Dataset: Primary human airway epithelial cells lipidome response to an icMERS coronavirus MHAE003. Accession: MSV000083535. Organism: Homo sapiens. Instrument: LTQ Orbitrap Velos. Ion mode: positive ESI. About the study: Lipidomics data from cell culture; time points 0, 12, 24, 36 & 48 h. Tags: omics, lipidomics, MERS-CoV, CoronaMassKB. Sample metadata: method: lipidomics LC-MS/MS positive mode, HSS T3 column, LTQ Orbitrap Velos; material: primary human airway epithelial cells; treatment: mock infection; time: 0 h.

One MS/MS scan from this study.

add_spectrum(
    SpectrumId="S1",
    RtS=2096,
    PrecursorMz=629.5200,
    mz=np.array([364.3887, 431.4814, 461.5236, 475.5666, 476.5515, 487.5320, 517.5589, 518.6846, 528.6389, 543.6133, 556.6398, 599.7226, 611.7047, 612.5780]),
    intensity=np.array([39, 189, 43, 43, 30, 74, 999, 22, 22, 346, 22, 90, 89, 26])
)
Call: Likely inorganic or metal-containing ion.
